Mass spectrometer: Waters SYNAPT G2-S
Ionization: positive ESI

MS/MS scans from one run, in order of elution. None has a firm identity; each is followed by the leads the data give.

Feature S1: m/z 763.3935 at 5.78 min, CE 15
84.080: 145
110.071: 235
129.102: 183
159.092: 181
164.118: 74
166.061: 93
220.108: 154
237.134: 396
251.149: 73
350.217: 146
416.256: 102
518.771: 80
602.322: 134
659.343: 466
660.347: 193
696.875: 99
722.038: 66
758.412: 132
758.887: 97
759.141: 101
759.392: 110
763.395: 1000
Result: Formula: undetermined. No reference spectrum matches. The spectrum may be mixed.

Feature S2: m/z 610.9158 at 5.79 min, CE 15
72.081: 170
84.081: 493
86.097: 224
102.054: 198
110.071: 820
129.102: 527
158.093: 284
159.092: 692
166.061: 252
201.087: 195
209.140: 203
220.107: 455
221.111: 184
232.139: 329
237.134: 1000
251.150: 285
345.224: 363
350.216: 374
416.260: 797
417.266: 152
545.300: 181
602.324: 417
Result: Formula: undetermined. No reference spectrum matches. The spectrum may be mixed.

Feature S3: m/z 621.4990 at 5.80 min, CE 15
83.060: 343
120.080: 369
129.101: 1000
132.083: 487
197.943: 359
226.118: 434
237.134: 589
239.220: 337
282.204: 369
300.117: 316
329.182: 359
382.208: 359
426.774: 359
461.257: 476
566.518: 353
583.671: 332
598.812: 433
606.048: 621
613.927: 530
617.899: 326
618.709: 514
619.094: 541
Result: Formula: undetermined. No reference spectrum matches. The spectrum may be mixed.

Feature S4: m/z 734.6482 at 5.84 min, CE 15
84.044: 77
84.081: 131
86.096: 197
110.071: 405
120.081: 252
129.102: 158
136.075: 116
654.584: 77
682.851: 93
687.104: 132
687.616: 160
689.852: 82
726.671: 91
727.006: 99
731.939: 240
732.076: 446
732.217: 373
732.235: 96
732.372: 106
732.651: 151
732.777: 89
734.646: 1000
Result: Formula: undetermined. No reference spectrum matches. The spectrum may be mixed.

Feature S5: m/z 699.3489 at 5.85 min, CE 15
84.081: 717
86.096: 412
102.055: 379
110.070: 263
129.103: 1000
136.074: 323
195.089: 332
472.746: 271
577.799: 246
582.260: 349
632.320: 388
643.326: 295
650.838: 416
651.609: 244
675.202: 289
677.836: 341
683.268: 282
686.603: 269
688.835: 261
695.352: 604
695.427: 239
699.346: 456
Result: Formula: undetermined. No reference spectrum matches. The spectrum may be mixed.

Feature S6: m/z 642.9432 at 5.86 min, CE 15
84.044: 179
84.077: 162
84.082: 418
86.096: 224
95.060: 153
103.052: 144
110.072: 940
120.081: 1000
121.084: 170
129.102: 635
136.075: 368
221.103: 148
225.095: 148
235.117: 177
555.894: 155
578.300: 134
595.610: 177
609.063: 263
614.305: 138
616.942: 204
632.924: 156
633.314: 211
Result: Formula: undetermined. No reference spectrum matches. The spectrum may be mixed.

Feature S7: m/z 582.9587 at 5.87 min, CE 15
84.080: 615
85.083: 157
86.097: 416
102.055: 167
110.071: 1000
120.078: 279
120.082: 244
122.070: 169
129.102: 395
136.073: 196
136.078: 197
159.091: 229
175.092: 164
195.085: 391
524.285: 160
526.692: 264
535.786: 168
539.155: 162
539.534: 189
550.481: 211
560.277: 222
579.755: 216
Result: Formula: undetermined. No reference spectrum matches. The spectrum may be mixed.

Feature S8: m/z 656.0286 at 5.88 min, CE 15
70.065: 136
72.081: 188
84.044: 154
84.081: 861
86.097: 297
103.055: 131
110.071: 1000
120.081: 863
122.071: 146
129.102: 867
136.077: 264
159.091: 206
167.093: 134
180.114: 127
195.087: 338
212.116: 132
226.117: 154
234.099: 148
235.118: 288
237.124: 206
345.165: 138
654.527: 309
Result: Formula: undetermined. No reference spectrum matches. The spectrum may be mixed.
